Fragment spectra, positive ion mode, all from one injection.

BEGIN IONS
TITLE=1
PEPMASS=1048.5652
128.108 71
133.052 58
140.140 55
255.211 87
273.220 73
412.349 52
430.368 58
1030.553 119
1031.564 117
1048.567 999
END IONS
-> Best ion formula, uncertain: C51H86NO21+. Confidence 0.52. Retention 219 s.
Peak assignments: 1048.567 precursor; 1030.553 C51H84NO20+; 430.368 C28H48NO2+; 273.220 C19H29O+; 255.211 C19H27+; 128.108 C7H14NO+

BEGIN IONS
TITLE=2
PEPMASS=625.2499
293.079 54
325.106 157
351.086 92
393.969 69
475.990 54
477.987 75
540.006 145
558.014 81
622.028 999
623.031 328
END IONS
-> Ion formula C36H37N2O8+; adduct and structure open. Much of the strong signal is not assigned to this ion. Retention 257 s.

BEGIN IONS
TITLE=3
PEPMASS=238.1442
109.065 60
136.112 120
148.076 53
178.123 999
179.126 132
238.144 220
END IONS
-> Likely formula C13H19NO3 ([M+H]+, ion C13H20NO3+). Confidence 0.86. Retention 259 s.
Peak assignments: 238.144 precursor; 178.123 C11H16NO+; 148.076 C9H10NO+; 136.112 C9H14N+; 109.065 C7H9O+

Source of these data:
Organism: Solanum lycopersicum
MS platform: maXis
Study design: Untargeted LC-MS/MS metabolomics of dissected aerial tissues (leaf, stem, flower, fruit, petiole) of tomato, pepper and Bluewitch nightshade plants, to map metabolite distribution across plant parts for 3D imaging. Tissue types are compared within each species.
Material: stem
Method: maXis QTOF, C18, positive mode
Study: 3D Nightshade MaXis
